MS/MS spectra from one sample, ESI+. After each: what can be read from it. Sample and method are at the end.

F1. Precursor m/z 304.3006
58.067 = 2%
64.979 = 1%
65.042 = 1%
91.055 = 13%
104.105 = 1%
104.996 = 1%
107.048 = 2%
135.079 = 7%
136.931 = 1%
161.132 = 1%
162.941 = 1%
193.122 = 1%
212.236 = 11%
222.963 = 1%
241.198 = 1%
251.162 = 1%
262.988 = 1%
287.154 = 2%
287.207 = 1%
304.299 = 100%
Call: Benzododecinium, CCCCCCCCCCCC[N+](C)(C)Cc1ccccc1 or a close isomer (C21H38N, [M]+). A better scan would help confirm this. Confidence 0.90. RT = 72 s.
Chance of each structure for C21H38N [M]+: Benzododecinium, CCCCCCCCCCCC[N+](C)(C)Cc1ccccc1: 0.90; none of these: 0.10
Peak assignments: m/z 304.299 precursor; m/z 212.236 C14H30N+; m/z 161.132 C12H17+; m/z 91.055 C7H7+; m/z 58.067 C3H8N+

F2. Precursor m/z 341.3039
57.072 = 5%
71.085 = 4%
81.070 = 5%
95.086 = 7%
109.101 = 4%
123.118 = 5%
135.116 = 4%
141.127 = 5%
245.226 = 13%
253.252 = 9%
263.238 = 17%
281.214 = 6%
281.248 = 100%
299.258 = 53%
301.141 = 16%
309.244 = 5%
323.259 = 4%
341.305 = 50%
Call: Likely formula C21H40O3 ([M+H]+, ion C21H41O3+). Class: Fatty Acyls. Confidence 0.74. RT = 64 s.
Peak assignments: m/z 341.305 precursor; m/z 299.258 C18H35O3+; m/z 281.248 C18H33O2+; m/z 263.238 C18H31O+; m/z 253.252 C17H33O+; m/z 245.226 C18H29+; m/z 141.127 C9H17O+; m/z 135.116 C10H15+; m/z 123.118 C9H15+; m/z 109.101 C8H13+; m/z 95.086 C7H11+; m/z 81.070 C6H9+; m/z 71.085 C5H11+

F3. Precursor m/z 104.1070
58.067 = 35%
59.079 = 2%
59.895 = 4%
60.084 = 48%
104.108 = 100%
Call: The ion is C5H14NO+. A better scan would help confirm this. RT = 73 s

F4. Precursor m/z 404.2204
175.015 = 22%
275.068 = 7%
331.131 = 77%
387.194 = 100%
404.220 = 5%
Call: Likely metal adduct ion. Confidence 0.57. RT = 45 s

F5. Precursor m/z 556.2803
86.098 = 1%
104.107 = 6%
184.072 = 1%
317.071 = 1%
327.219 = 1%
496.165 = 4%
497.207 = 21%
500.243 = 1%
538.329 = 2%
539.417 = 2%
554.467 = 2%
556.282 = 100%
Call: Losses from the precursor: C3H9N to 497.207. Fragments with one fitting formula: 104.107 C5H14NO+, 86.098 C5H12N+. Commonly read as 104.107 (choline), though other structures fit. RT = 67 s

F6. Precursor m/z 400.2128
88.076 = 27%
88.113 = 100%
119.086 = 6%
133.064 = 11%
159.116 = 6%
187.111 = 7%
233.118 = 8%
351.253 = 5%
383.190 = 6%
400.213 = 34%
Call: Best ion formula, uncertain: C23H30NO5+. A better scan would help confirm this. Confidence 0.65. RT = 66 s.
Peak assignments: m/z 400.213 precursor; m/z 233.118 C14H17O3+; m/z 187.111 C13H15O+; m/z 159.116 C12H15+; m/z 133.064 C9H9O+; m/z 119.086 C9H11+

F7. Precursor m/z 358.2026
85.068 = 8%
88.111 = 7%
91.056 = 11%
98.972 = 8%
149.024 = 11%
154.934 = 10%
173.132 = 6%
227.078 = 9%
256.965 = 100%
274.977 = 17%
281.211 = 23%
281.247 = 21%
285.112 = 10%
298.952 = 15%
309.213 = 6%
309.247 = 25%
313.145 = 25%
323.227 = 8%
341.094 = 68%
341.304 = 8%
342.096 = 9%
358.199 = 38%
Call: Losses from the precursor: C2H7N to 313.145. Fragments with one fitting formula: 88.111 C5H14N+. RT = 69 s

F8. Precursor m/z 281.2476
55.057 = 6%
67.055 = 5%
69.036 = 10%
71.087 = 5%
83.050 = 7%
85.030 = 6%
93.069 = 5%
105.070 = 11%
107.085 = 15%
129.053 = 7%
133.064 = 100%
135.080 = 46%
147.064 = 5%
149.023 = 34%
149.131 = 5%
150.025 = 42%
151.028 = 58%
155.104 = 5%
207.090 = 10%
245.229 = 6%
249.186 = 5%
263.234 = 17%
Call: Best ion formula, uncertain: C18H33O2+. Another ion of the same compound would help confirm this. RT = 60 s

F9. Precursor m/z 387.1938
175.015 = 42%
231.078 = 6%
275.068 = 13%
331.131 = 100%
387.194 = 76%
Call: Best ion formula, uncertain: C21H27N2O5+. A better scan would help confirm this. Confidence 0.71. RT = 43 s.
Peak assignments: m/z 387.194 precursor; m/z 331.131 C17H19N2O5+; m/z 275.068 C13H11N2O5+; m/z 231.078 C12H11N2O3+

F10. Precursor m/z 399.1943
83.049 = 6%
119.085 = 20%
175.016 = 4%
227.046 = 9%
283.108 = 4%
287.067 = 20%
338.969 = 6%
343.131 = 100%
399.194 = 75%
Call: Losses from the precursor: C4H8 to 343.131. Formula candidates: C22H27N2O5+ (score 0.14, explains 86%). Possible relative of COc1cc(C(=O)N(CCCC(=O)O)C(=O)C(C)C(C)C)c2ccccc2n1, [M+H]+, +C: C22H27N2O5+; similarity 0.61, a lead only. RT = 56 s

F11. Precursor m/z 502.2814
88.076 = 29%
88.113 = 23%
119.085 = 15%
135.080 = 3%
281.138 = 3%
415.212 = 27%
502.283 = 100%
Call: Fragments with one fitting formula: 119.085 C9H11+, 88.113 C5H14N+, 88.076 C4H10NO+. Formula candidates: C28H40NO7+ (score 0.34, explains 94%). RT = 49 s

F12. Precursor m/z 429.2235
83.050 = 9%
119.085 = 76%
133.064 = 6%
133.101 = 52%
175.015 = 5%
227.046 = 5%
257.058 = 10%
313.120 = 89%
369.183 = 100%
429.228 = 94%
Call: Likely formula C25H32O6 ([M+H]+, ion C25H33O6+). Confidence 0.72. RT = 46 s.
Chance of each structure for C25H32O6 [M+H]+: Cc1ccc(C2OC3COC(c4ccc(C(C)C)cc4)OC3C(C(O)CO)O2)cc1C: 0.12; Cc1ccc(C2OCC3OC(c4ccc(C(C)C)cc4)OC(C(O)CO)C3O2)cc1C: 0.06; none of these: 0.82
Peak assignments: m/z 429.228 precursor; m/z 313.120 C22H17O2+; m/z 133.101 C10H13+; m/z 133.064 C9H9O+; m/z 119.085 C9H11+; m/z 83.050 C5H7O+

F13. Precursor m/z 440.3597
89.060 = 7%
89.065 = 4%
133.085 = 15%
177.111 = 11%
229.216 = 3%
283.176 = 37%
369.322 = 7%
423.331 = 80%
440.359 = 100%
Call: [M+NH4]+ of C22H46O7; a weak lead is CCCCCCCCCCOCCOCCOCCOCCOCCOCCO or something close to it. Confidence 0.59. RT = 69 s.
Chance of each structure for C22H46O7 [M+NH4]+: CCCCCCCCCCOCCOCCOCCOCCOCCOCCO: 0.59; CC(C)CCCCCCCOCCOCCOCCOCCOCCOCCO: 0.05; CCCCCC(CCC)COCCOCCOCCOCCOCCOCCO: 0.03; none of these: 0.33
Peak assignments: m/z 440.359 precursor; m/z 423.331 C22H47O7+; m/z 283.176 C12H27O7+; m/z 229.216 C14H29O2+; m/z 177.111 C8H17O4+; m/z 133.085 C6H13O3+; m/z 89.060 C4H9O2+

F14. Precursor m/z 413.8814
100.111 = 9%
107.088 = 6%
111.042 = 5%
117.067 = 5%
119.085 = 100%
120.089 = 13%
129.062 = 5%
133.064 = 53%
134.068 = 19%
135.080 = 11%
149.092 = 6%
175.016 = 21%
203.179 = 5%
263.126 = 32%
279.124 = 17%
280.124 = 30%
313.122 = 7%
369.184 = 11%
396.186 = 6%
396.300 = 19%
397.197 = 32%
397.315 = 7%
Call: Fragments with one fitting formula: 119.085 C9H11+, 100.111 C6H14N+. RT = 46 s

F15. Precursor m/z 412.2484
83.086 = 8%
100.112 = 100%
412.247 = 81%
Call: Formula candidates: C25H34NO4+ (score 0.59, explains 79%). If right, neutral C25H33NO4, [M+H]+. Under C25H34NO4+: fragment formulas: 100.112 C6H14N+, 83.086 C6H11+. RT = 67 s

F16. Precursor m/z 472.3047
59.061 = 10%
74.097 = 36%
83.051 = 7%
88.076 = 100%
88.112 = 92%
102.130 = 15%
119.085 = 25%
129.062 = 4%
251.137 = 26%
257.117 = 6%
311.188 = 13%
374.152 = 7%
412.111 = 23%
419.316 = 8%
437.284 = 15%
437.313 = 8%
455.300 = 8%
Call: Fragments with one fitting formula: 119.085 C9H11+, 88.112 C5H14N+, 88.076 C4H10NO+, 74.097 C4H12N+, 59.061 C2H7N2+. RT = 61 s

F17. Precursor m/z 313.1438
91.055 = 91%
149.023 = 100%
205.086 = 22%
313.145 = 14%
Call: [M+H]+ of C19H20O4; probably Benzyl butyl phthalate, CCCCOC(=O)c1ccccc1C(=O)OCc1ccccc1 or a near isomer. Confidence 0.81. RT = 66 s.
Chance of each structure for C19H20O4 [M+H]+: Benzyl butyl phthalate, CCCCOC(=O)c1ccccc1C(=O)OCc1ccccc1: 0.48; none of these: 0.52
Peak assignments: m/z 313.145 precursor; m/z 205.086 C12H13O3+; m/z 149.023 C8H5O3+; m/z 91.055 C7H7+

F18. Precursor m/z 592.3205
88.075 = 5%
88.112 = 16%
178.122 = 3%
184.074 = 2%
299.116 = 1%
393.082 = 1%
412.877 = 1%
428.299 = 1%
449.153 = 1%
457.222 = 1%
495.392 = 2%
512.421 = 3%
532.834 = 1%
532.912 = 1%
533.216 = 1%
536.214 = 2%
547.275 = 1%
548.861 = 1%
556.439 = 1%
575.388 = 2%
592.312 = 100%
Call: Fragments with one fitting formula: 88.112 C5H14N+, 88.075 C4H10NO+. RT = 60 s

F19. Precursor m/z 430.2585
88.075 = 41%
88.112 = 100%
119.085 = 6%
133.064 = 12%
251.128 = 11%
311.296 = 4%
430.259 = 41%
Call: Fragments with one fitting formula: 119.085 C9H11+, 88.112 C5H14N+, 88.075 C4H10NO+. RT = 61 s

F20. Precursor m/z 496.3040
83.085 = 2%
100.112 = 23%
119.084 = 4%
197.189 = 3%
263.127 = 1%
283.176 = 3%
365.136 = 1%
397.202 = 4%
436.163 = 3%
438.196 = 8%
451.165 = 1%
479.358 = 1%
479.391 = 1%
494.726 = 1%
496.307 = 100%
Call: Fragments with one fitting formula: 100.112 C6H14N+, 83.085 C6H11+. RT = 55 s

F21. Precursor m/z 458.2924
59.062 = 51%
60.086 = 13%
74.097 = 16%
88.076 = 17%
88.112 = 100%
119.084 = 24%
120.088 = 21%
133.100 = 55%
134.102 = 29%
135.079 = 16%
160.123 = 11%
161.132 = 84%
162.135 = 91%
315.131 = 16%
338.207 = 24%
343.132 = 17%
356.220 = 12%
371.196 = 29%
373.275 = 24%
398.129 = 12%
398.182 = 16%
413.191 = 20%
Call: Fragments with one fitting formula: 88.112 C5H14N+, 88.076 C4H10NO+, 74.097 C4H12N+, 59.062 C2H7N2+. RT = 57 s

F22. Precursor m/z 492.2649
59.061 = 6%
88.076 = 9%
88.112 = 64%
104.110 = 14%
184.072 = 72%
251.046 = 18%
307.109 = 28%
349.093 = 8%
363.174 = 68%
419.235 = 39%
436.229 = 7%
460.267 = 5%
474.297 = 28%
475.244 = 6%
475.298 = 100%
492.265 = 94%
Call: Fragments with one fitting formula: 88.112 C5H14N+, 88.076 C4H10NO+, 59.061 C2H7N2+. RT = 62 s

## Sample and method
Species: Ovis aries
This injection: dose: high; treatment: gestational BPA; material: plasma
Project: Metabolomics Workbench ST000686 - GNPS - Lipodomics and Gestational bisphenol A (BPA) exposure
Keywords: Metabolomics Workbench, ST000686, MS analysis
MassIVE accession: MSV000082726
